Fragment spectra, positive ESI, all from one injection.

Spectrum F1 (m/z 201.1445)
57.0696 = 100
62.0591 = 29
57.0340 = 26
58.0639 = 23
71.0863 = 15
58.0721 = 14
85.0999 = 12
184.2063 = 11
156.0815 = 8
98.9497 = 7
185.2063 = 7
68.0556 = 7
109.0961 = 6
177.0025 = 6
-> Low-mass fragments fit 71.0863 C5H11+. No formula scored well. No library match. It comes off at 1.7 min.

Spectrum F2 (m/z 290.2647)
242.2483 = 100 = C15H32NO+
74.0601 = 32 = C3H8NO+
58.0641 = 29 = C3H8N+
122.0819 = 27 = C4H12NO3+
88.0762 = 25 = C4H10NO+
243.2488 = 16
118.0868 = 16 = C5H12NO2+
56.0484 = 16 = C3H6N+
57.0703 = 15 = C4H9+
272.2601 = 11 = C16H34NO2+
85.1000 = 11 = C6H13+
71.0846 = 8 = C5H11+
104.0749 = 6
244.2518 = 6
-> C16H36NO3+; most likely C16H35NO3 as [M+H]+. No structure assigned. Class: Organonitrogen compounds. It comes off at 2.0 min.
Ranked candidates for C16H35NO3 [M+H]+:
- N,N-bis(2-hydroxyethyl)dodecan-1-amine oxide, CCCCCCCCCCCC[N+]([O-])(CCO)CCO 49%
- other 51%

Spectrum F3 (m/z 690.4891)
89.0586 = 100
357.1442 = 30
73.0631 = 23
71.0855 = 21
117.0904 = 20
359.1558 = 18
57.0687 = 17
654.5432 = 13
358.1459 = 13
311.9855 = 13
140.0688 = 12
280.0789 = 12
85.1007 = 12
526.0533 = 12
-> Low-mass fragments fit 89.0586 C4H9O2+, 85.1007 C6H13+, 71.0855 C5H11+, 57.0687 C4H9+. Often a marker: 89.0586 (polyethylene glycol unit); isomers are possible. Candidate ion formulas, none certain: C40H68NO8+ 0.27. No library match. It comes off at 2.2 min.

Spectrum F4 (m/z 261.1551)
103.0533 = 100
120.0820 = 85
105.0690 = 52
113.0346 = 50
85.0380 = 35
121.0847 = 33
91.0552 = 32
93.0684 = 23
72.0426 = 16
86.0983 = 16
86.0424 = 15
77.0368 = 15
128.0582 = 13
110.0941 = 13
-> Low-mass fragments fit 85.0380 C3H5N2O+, 72.0426 C3H6NO+. No formula scored well. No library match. It comes off at 1.5 min.

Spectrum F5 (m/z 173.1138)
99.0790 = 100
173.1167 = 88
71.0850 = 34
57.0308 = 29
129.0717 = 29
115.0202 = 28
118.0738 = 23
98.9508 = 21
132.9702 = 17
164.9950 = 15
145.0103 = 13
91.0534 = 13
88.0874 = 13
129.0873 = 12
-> Low-mass fragments fit 88.0874 C3H10N3+. No formula scored well. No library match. It comes off at 1.4 min.

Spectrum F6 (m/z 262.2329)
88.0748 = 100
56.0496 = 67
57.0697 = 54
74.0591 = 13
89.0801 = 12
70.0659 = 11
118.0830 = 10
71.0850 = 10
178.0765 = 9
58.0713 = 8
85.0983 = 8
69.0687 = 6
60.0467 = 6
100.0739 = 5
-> Low-mass fragments fit 71.0850 C5H11+, 57.0697 C4H9+, 56.0496 C3H6N+. No formula scored well. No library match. It comes off at 1.7 min.

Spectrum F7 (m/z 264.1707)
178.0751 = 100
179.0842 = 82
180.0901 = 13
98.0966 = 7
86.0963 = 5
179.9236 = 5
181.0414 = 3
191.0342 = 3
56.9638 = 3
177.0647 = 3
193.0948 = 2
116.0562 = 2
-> Tentative composition C19H22N+. A better scan would help confirm this. Some main peaks are unassigned, so the spectrum may be mixed. It comes off at 1.6 min.

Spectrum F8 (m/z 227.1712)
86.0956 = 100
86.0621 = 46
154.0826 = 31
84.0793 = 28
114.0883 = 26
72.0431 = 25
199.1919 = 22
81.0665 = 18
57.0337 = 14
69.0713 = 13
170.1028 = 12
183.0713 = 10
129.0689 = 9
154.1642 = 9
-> Low-mass fragments fit 86.0956 C5H12N+. Often a marker: 86.0956 (leucine or isoleucine immonium); isomers are possible. No formula scored well. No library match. It comes off at 1.5 min.

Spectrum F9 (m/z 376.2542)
57.0703 = 100 = C4H9+ (piece *C(C)(C)C)
292.2004 = 15 = C16H26N3O2+ (piece *Nc1cc(NC(=O)C(C)(C)C)cc(NC(=O)C(C)(C)C)c1)
209.1310 = 13
191.1166 = 9 = C11H15N2O+
126.0532 = 7 = C6H8NO2+
302.1869 = 6 = C17H24N3O2+
135.0561 = 6 = C7H7N2O+
124.0867 = 6 = C6H10N3+
125.0697 = 5 = C6H9N2O+
218.1253 = 5
275.1785 = 4
210.1219 = 4 = C10H16N3O2+
222.0908 = 4
135.0768 = 4 = C4H11N2O3+
-> Likely CC(C)(C)C(=O)Nc1cc(NC(=O)C(C)(C)C)cc(NC(=O)C(C)(C)C)c1 (C21H33N3O3, [M+H]+). It comes off at 2.1 min.
Ranked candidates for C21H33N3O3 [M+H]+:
- CC(C)(C)C(=O)Nc1cc(NC(=O)C(C)(C)C)cc(NC(=O)C(C)(C)C)c1 71%
- other 29%

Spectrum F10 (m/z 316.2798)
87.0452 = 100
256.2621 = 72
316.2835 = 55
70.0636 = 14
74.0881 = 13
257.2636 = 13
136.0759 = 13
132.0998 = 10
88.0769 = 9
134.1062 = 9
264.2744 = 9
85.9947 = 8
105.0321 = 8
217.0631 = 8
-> Low-mass fragments fit 88.0769 C4H10NO+, 87.0452 C4H7O2+, 70.0636 C4H8N+. No formula scored well. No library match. It comes off at 2.2 min.

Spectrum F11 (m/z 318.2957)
89.0589 = 100
85.1006 = 62 = C6H13+
71.0850 = 45 = C5H11+
270.2807 = 34 = C17H36NO+
133.0840 = 31
57.0692 = 21 = C4H9+
88.0756 = 20 = C4H10NO+
74.0605 = 15 = C3H8NO+
86.1013 = 11
58.0650 = 11 = C3H8N+
122.0789 = 10
134.0858 = 10
271.2849 = 9
177.1083 = 7
-> Tentative composition C18H40NO3+. It comes off at 2.3 min.

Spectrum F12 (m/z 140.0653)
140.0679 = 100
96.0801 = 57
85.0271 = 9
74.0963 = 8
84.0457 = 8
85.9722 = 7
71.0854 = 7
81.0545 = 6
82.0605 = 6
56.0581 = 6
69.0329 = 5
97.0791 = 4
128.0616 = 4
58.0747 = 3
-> No formula scored well. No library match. It comes off at 2.1 min.

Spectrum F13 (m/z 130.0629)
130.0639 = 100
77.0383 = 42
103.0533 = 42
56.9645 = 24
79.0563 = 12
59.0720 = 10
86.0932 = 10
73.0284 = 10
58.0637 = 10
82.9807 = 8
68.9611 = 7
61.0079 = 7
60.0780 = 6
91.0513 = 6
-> Mass differences fit HCN to 103.0533. Low-mass fragments fit 73.0284 C3H5O2+. No formula scored well. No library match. It comes off at 1.4 min.

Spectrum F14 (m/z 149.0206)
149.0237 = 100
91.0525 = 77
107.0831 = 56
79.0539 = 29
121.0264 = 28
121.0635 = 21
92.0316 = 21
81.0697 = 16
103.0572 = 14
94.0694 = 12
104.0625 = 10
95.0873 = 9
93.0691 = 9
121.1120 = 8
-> Mass differences fit CO to 121.0264. No formula scored well. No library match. It comes off at 2.1 min.

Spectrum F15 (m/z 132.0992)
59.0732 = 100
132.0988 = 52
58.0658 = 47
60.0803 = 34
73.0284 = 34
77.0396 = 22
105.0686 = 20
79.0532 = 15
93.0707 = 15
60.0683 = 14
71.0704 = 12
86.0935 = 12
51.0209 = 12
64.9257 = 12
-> Mass differences fit CH2O2 to 86.0935. Low-mass fragments fit 60.0803 C3H10N+, 58.0658 C3H8N+. No formula scored well. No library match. It comes off at 1.7 min.

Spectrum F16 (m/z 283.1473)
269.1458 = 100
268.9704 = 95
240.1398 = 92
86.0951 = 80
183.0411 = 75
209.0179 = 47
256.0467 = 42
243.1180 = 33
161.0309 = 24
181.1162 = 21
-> Mass differences fit HNCO to 240.1398. Low-mass fragments fit 86.0951 C5H12N+. Often a marker: 86.0951 (leucine or isoleucine immonium); isomers are possible. No formula scored well. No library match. It comes off at 1.5 min.

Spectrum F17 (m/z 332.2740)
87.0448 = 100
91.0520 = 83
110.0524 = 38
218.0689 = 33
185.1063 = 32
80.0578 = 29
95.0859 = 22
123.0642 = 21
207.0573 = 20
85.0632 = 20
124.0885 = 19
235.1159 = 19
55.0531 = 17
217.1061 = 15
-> Low-mass fragments fit 95.0859 C7H11+, 87.0448 C4H7O2+, 55.0531 C4H7+. No formula scored well. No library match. It comes off at 2.2 min.

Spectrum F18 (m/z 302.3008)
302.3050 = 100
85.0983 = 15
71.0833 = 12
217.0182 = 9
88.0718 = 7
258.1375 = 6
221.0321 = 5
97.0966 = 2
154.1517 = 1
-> Tentative composition C18H40NO2+. A better scan would help confirm this. It comes off at 2.3 min.

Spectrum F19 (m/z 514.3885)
89.0591 = 100 = C4H9O2+
133.0870 = 42 = C6H13O3+
497.3736 = 18
57.0695 = 18 = C4H9+
215.1998 = 16 = C13H27O2+
71.0823 = 15
292.2460 = 15 = C15H34NO4+
87.0437 = 14 = C4H7O2+
259.2326 = 12
135.0961 = 11
177.1111 = 11 = C8H17O4+
239.1426 = 11 = C17H19O+
371.2222 = 10
127.1477 = 10 = C9H19+
-> Tentatively CCCCCCCCCOCCOCCOCCOCCOCCOCCOCCOCCO (C25H52O9, [M+NH4]+). Class: Organooxygen compounds. It comes off at 2.2 min.
Ranked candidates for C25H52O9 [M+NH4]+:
- CCCCCCCCCOCCOCCOCCOCCOCCOCCOCCOCCO 59%
- other 41%

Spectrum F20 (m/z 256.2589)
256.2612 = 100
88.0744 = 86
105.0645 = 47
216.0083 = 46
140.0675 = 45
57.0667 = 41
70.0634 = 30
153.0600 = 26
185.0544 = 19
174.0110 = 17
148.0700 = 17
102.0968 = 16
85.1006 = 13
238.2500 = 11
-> Mass differences fit H2O to 238.2500. No formula scored well. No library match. It comes off at 2.1 min.

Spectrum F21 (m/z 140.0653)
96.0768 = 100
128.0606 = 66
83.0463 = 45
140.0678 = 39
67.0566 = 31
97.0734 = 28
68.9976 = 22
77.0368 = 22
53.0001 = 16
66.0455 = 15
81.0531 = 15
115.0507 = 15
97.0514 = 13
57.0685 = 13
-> Mass differences fit CO2 to 96.0768. Low-mass fragments fit 57.0685 C4H9+. No formula scored well. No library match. It comes off at 1.6 min.

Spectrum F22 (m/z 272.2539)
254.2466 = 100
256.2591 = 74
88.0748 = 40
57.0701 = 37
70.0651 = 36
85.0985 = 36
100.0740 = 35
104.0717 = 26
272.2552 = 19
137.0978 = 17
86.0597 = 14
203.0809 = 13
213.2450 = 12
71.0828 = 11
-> Low-mass fragments fit 70.0651 C4H8N+, 57.0701 C4H9+. Often a marker: 70.0651 (proline immonium); isomers are possible. No formula scored well. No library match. It comes off at 2.0 min.

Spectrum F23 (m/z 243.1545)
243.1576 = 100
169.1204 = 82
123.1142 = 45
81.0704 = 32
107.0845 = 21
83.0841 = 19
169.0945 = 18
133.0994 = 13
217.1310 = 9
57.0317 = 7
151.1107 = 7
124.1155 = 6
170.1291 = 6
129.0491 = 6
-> Low-mass fragments fit 81.0704 C6H9+. No formula scored well. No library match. It comes off at 1.5 min.

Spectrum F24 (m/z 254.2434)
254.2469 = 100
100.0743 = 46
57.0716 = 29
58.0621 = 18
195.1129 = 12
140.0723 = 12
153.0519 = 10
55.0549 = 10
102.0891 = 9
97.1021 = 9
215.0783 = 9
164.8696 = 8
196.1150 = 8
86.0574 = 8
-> No formula scored well. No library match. It comes off at 2.0 min.

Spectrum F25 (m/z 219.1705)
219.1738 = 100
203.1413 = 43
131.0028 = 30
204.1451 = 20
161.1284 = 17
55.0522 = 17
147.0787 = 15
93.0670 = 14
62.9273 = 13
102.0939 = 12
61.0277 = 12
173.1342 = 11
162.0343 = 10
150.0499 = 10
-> Low-mass fragments fit 61.0277 C2H5O2+. No formula scored well. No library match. It comes off at 1.8 min.

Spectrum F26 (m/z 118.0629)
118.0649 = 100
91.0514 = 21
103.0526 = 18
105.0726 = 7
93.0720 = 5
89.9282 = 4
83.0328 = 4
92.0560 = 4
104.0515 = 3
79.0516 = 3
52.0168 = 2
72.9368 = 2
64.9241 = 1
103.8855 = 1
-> Mass differences fit HCN to 91.0514. Low-mass fragments fit 52.0168 C3H2N+. No formula scored well. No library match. It comes off at 1.5 min.

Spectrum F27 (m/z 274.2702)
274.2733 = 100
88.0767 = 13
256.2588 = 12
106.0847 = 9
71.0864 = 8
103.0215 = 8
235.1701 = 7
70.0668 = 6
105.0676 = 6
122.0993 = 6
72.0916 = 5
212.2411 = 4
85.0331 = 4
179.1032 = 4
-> The ion is C16H36NO2+. A better scan would help confirm this. It comes off at 2.0 min.

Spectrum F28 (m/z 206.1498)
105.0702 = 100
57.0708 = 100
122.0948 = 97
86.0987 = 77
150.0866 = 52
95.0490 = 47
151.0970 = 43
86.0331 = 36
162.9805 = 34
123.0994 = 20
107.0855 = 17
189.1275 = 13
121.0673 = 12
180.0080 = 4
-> Mass differences fit C4H8 to 150.0866. Low-mass fragments fit 57.0708 C4H9+. Candidate ion formulas, none certain: C8H20N3O3+ 0.30. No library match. It comes off at 1.9 min.

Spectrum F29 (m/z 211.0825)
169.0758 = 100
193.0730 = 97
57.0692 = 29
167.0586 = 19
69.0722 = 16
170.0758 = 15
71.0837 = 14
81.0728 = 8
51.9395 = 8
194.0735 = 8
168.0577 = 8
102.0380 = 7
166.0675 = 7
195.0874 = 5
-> Mass differences fit H2O to 193.0730. Low-mass fragments fit 71.0837 C5H11+, 57.0692 C4H9+. No formula scored well. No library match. It comes off at 1.9 min.

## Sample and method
Organism: Antarctic bacteria
Acquired on: Agilent QTOF
Medium: CGA
Treatment: sodium nitroprusside (SNP)
Study: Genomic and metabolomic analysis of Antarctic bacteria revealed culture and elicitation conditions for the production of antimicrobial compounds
